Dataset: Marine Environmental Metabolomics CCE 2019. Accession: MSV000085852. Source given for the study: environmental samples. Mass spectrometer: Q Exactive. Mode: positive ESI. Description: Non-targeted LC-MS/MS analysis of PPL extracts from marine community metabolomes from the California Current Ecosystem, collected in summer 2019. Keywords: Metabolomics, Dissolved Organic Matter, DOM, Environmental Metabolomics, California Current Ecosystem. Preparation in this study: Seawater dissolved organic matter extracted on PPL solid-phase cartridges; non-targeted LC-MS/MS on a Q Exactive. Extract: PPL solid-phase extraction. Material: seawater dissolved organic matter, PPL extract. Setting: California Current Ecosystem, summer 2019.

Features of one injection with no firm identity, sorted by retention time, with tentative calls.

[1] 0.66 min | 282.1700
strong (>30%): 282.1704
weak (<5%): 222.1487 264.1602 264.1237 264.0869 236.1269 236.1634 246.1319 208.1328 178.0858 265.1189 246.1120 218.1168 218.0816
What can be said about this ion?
C15H24NO4+; most likely C15H23NO4 as [M+H]+. No structure assigned.

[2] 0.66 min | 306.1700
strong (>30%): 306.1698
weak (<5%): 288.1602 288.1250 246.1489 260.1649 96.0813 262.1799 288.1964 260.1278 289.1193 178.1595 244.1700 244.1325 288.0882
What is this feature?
Composition C17H24NO4+; not identified further.

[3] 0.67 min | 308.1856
strong (>30%): 308.1859 [precursor]
weak (<5%): 291.1338 290.1037 290.1754 [C17H24NO3+ (loss of H2O)] 178.1592 [C12H20N+] 290.1412 262.1052 264.1961 [C16H26NO2+ (loss of CO2)] 262.1797 181.0498 [C9H9O4+] 135.0444 [C8H7O2+] 244.0966 248.1638 110.0604 [C6H8NO+]
Which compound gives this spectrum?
Ion formula probably C17H26NO4+.

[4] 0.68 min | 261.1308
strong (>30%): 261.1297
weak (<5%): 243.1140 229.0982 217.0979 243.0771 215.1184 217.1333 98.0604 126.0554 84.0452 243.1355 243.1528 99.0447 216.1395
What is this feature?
By mass alone: 126.0554 C6H8NO2+, 98.0604 C5H8NO+. Formula: undetermined. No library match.

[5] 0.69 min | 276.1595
strong (>30%): 276.1597 [precursor]
weak (<5%): 258.1536 230.1178 [C14H16NO2+ (loss of C2H6O)] 138.0548 [C7H8NO2+] 232.1323 230.1538 [C15H20NO+ (loss of CH2O2)] 135.0443 [C8H7O2+] 176.1436 [C12H18N+] 216.1385 [C14H18NO+ (loss of C2H4O2)] 258.1126 202.1227 [C13H16NO+ (loss of C3H6O2)] 244.1168 111.0444 [C6H7O2+] 125.0600 [C7H9O2+]
Best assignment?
Composition C16H22NO3+; not identified further.
Structure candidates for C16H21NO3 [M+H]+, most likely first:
  Annotinine, CC1CC23C4CCCN2CC2OC2C13C1CC4OC1=O (0.21)
  O=C1CC2=C(CCCN3CCC4=CCC(O)CC423)CO1 (0.12)
  Annotine, CC12CC34C5CCCN3CC=CC4(O)C1CC5OC2=O (0.06)
  other (0.61)

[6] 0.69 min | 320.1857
strong (>30%): 320.1859 [precursor]
weak (<5%): 230.1537 176.1432 [C12H18N+] 302.1403 258.1497 [C16H20NO2+ (loss of C2H6O2)] 288.1076 302.1781 206.0498 220.1333 [C13H18NO2+] 285.0969 111.0444 [C6H7O2+] 239.0913 83.0498 [C5H7O+] 267.0867
What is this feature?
Ion formula probably C18H26NO4+.

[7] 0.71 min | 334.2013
strong (>30%): 334.2017 [precursor]
weak (<5%): 316.1616 317.1395 271.0814 128.0708 [C6H10NO2+] 299.0760 316.1231 110.0604 [C6H8NO+] 170.0815 [C8H12NO3+] 180.0655 [C9H10NO3+] 281.0670 111.0445 [C6H7O2+] 299.1165 275.1248
Best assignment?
C19H28NO4+; most likely C19H27NO4 as [M+H]+. No structure assigned.
Structure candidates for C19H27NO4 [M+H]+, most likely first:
  Drotebanol, COc1ccc2c(c1OC)C13CCN(C)C(C2)C1(O)CCC(O)C3 (0.09)
  Thalabetaotalic acid B, CC(C)CCCCCCC(=O)NC(=Cc1ccc(O)cc1)C(=O)O (0.04)
  other (0.87)

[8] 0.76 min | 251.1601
strong (>30%): 170.0812 [C8H12NO3+ (loss of C2H11NO2)] 188.0918 [C8H14NO4+ (loss of C2H9NO)] 128.0707 [C6H10NO2+]
medium (5-30%): 111.0444 [C6H7O2+] 126.0552 [C6H8NO2+] 206.1019
weak (<5%): 110.0605 [C6H8NO+] 83.0499 [C5H7O+]
Which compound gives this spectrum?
C10H23N2O5+; most likely C10H19NO5 as [M+NH4]+. No structure assigned. Likely class: Organooxygen compounds.

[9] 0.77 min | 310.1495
strong (>30%): 292.1387 130.0868 [C6H12NO2+] 87.0447 [C4H7O2+] 293.1107
medium (5-30%): 278.1232 85.0291 [C4H5O2+] 111.0447 [C6H7O2+] 98.0606 [C5H8NO+] 113.0602 [C6H9O2+] 146.0816 [C6H12NO3+] 116.0711 [C5H10NO2+] 95.0497 [C6H7O+] 165.0549 [C9H9O3+] 84.0450 [C4H6NO+]
What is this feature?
C12H24NO8+; most likely C12H23NO8 as [M+H]+. No structure assigned.

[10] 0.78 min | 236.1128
strong (>30%): 138.0550 [C7H8NO2+ (loss of C2H10O4)] 126.0551 [C6H8NO2+] 218.1021 [C9H16NO5+ (loss of H2O)] 84.0450 [C4H6NO+] 182.0812 [C9H12NO3+ (loss of 3 H2O)] 158.0813 [C7H12NO3+ (loss of C2H6O3)] 200.0916 [C9H14NO4+ (loss of 2 H2O)] 168.0654 [C8H10NO3+ (loss of CH8O3)]
medium (5-30%): 140.0705 [C7H10NO2+ (loss of C2H8O4)] 98.0606 [C5H8NO+] 141.0546 [C7H9O3+ (loss of C2H9NO3)] 111.0443 [C6H7O2+] 144.0654 [C6H10NO3+ (loss of C3H8O3)] 186.0763 [C8H12NO4+ (loss of CH6O2)]
What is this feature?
Likely Methyl 2-acetamido-2-deoxy-glucopyranoside, COC1OC(CO)C(O)C(O)C1NC(C)=O or a close isomer (C9H17NO6, [M+H]+). Likely class: Organooxygen compounds.

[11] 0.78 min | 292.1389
strong (>30%): 130.0865 [C6H12NO2+] 229.1184 274.1270 126.0555 [C6H8NO2+] 211.1087 87.0445 [C4H7O2+] 110.0603 [C6H8NO+] 170.0815 [C8H12NO3+] 260.1127 152.0708 [C8H10NO2+] 169.0979
medium (5-30%): 98.0606 [C5H8NO+] 246.1137 116.0709 [C5H10NO2+]
Identity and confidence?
Ion formula probably C12H22NO7+.

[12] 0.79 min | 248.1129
strong (>30%): 230.0989 126.0552 [C6H8NO2+] 230.1216 224.9272 84.0450 [C4H6NO+] 95.0497 [C6H7O+] 212.0920 [C10H14NO4+ (loss of 2 H2O)] 168.0658 [C8H10NO3+ (loss of C2H8O3)] 170.0809 [C8H12NO3+ (loss of C2H6O3)] 110.0607 [C6H8NO+] 152.0709 [C8H10NO2+ (loss of C2H8O4)] 111.0446 [C6H7O2+] 230.0817 83.0498 [C5H7O+]
Identity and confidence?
C10H18NO6+; most likely C10H17NO6 as [M+H]+. No structure assigned.
Structure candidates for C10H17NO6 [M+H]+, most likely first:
  C=C(C)C(=O)NC(C=O)C(O)C(O)C(O)CO (0.04)
  CC(=O)CC=NC1C(O)OC(CO)C(O)C1O (0.04)
  C=C(C)C(=O)NC1C(O)OC(CO)C(O)C1O (0.04)
  other (0.88)

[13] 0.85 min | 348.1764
strong (>30%): 348.1797 [precursor] 136.0624
medium (5-30%): 331.1507 [C14H23N2O7+ (loss of NH3)] 290.1234 289.1398 [C12H21N2O6+ (loss of C2H5NO)] 110.0604 [C6H8NO+] 330.1697 134.0603 [C8H8NO+] 152.0707 [C8H10NO2+] 135.0441 [C8H7O2+] 180.0651 82.0658 [C5H8N+] 128.0707 [C6H10NO2+] 98.0606 [C5H8NO+]
Annotation?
Ion formula probably C14H26N3O7+. A better scan would help confirm this.

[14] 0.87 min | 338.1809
strong (>30%): 160.0969 [C7H14NO3+] 118.0866 [C5H12NO2+] 174.1124 [C8H16NO3+] 112.0760 [C6H10NO+] 88.0763 [C4H10NO+] 98.0605 [C5H8NO+] 132.1021 [C6H14NO2+]
medium (5-30%): 320.1699 85.0289 [C4H5O2+] 129.0548 [C6H9O3+] 101.0602 [C5H9O2+] 142.0862 [C7H12NO2+] 83.0497 [C5H7O+] 99.0445 [C5H7O2+]
What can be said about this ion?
C14H28NO8+; most likely C14H27NO8 as [M+H]+. No structure assigned.

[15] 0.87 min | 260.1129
strong (>30%): 88.0763 [C4H10NO+] 242.1019
medium (5-30%): 201.1134 [C10H17O4+ (loss of CHNO2)] 84.0450 [C4H6NO+] 260.1097 153.0185 125.0237 [C6H5O3+] 169.0499 [C8H9O4+ (loss of C3H9NO2)] 210.0762 [C10H12NO4+ (loss of CH6O2)] 139.0755 [C8H11O2+] 165.0550 [C9H9O3+ (loss of C2H9NO3)] 182.0811 [C9H12NO3+ (loss of C2H6O3)] 95.0499 [C6H7O+] 110.0605 [C6H8NO+]
Annotation?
Ion formula probably C11H18NO6+.

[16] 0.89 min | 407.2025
strong (>30%): 184.0969 [C9H14NO3+] 124.0759 [C7H10NO+] 166.0863 [C9H12NO2+] 170.0812 [C8H12NO3+] 202.1074 [C9H16NO4+]
medium (5-30%): 125.0597 [C7H9O2+] 126.0553 [C6H8NO2+] 188.0917 [C8H14NO4+] 128.0710 [C6H10NO2+] 138.0550 [C7H8NO2+] 96.0813 [C6H10N+] 140.0707 [C7H10NO2+] 111.0447 [C6H7O2+] 98.0605 [C5H8NO+]
Annotation?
C17H31N2O9+; most likely C17H30N2O9 as [M+H]+. No structure assigned.

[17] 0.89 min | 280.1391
strong (>30%): 262.1292 [C11H20NO6+ (loss of H2O)] 230.1019 85.0291 [C4H5O2+] 111.0444 [C6H7O2+] 126.0549 [C6H8NO2+] 262.1069 125.0236 [C6H5O3+]
medium (5-30%): 170.0811 [C8H12NO3+] 248.1132 [C10H18NO6+ (loss of CH4O)] 168.0650 153.0551 [C8H9O3+] 262.0705 152.0707 [C8H10NO2+] 124.0761 [C7H10NO+]
Best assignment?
Ion formula probably C11H22NO7+.
Structure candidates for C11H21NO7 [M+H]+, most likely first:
  COC1OC(C)C(NC(=O)C(O)CCO)C(O)C1O (0.38)
  COCCCNC(=O)C1OC(CO)C(O)C(O)C1O (0.05)
  COC1C(O)OC(C)C(NC(=O)C(O)CCO)C1O (0.04)
  other (0.53)

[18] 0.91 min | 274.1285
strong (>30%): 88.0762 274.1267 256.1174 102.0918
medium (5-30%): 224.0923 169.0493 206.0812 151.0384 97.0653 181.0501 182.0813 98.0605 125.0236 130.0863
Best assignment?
By mass alone: 130.0863 C6H12NO2+, 125.0236 C6H5O3+, 102.0918 C5H12NO+, 98.0605 C5H8NO+, 97.0653 C6H9O+, 88.0762 C4H10NO+. Formula: undetermined. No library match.

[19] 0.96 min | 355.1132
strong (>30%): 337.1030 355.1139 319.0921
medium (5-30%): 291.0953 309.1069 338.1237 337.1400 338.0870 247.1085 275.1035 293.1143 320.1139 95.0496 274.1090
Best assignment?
C15H19N2O8+; most likely C15H18N2O8 as [M+H]+. No structure assigned.

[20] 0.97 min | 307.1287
strong (>30%): 307.1297 [precursor]
medium (5-30%): 289.1180 176.1066 263.1379 278.1504
weak (<5%): 177.1151 [C11H15NO+•] 289.1470 261.1210 87.0447 [C4H7O2+] 289.0804 263.1037 [C13H15N2O4+ (loss of C2H4O)] 110.0603 [C6H8NO+] 245.1289 [C14H17N2O2+ (loss of CH2O3)] 290.1046
What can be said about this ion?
Ion formula probably C15H19N2O5+.

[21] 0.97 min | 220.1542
strong (>30%): 128.0707 111.0443 [C6H7O2+] 113.0600 [C6H9O2+] 220.1539 [precursor] 170.0812 85.0290 [C4H5O2+] 188.0918 83.0497 [C5H7O+] 126.0551 110.0604 [C6H8NO+] 84.0450 [C4H6NO+]
medium (5-30%): 202.1074 152.0706 142.0863 [C7H12NO2+ (loss of C3H10O2)]
What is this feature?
C10H22NO4+; most likely C10H21NO4 as [M+H]+. No structure assigned.

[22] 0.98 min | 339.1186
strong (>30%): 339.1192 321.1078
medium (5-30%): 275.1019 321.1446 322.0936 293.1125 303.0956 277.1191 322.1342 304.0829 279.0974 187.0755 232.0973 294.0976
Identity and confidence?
C15H19N2O7+; most likely C15H18N2O7 as [M+H]+. No structure assigned.

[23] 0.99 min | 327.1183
strong (>30%): 327.1195 [precursor] 309.1078 310.0925 [C14H16NO7+ (loss of NH3)]
medium (5-30%): 281.1128 309.1457 263.1008 264.0876 [C13H14NO5+ (loss of CH5NO2)] 220.0968 [C12H14NO3+] 292.0823 [C14H14NO6+ (loss of H2O + NH3)] 291.0952 265.1186 [C13H17N2O4+ (loss of CH2O3)] 310.1314 282.0981 [C13H16NO6+ (loss of CH3NO)] 175.0755 [C11H11O2+]
Best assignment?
Composition C14H19N2O7+; not identified further.

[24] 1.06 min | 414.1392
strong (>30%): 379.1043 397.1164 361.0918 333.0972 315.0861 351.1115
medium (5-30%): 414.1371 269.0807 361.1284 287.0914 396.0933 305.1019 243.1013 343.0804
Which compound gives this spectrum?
C18H24NO10+; most likely C18H20O10 as [M+NH4]+. No structure assigned.

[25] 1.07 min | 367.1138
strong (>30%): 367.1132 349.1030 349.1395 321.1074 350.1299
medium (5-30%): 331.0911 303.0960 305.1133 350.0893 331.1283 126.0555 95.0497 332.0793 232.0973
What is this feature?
Composition C16H19N2O8+; not identified further.

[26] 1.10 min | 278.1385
strong (>30%): 278.1400 [precursor]
weak (<5%): 260.1274 232.1314 232.0975 [C13H14NO3+ (loss of C2H6O)] 156.1021 [C8H14NO2+] 111.0443 [C6H7O2+] 260.0925 260.1499 250.1093 118.0865 [C5H12NO2+] 169.0500 [C8H9O4+] 243.0866 128.0710 [C6H10NO2+] 83.0499 [C5H7O+]
Annotation?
Ion formula probably C15H20NO4+.

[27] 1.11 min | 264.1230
strong (>30%): 264.1236 [precursor]
medium (5-30%): 246.1117 111.0444 [C6H7O2+] 104.0710 [C4H10NO2+] 218.1171
weak (<5%): 128.0708 [C6H10NO2+] 83.0499 [C5H7O+] 232.1183 129.0547 [C6H9O3+] 140.0705 [C7H10NO2+] 110.0606 [C6H8NO+] 155.0343 [C7H7O4+] 214.1065 246.1547
Best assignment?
Ion formula probably C14H18NO4+.

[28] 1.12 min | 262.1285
strong (>30%): 244.1175 216.1016 184.0972 [C9H14NO3+ (loss of C2H6O3)] 125.0593 [C7H9O2+] 98.0603 [C5H8NO+] 230.1024 [C10H16NO5+ (loss of CH4O)] 218.1176 111.0445 [C6H7O2+] 152.0708 [C8H10NO2+] 134.0599 [C8H8NO+] 126.0550 [C6H8NO2+] 124.0758 [C7H10NO+] 84.0449 [C4H6NO+] 218.0445
What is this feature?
Composition C11H20NO6+; not identified further.

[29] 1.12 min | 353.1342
strong (>30%): 353.1345 [precursor] 335.1238 [C16H19N2O6+ (loss of H2O)]
medium (5-30%): 336.1115 335.0848 317.1108 289.1161 [C12H19NO7+•] 318.0979 [C16H16NO6+ (loss of H2O + NH3)] 307.1272 291.1336 290.1032 [C15H16NO5+ (loss of CH5NO2)] 307.0906 111.0444 [C6H7O2+] 110.0604 [C6H8NO+] 335.1573
Identity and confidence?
Ion formula probably C16H21N2O7+.
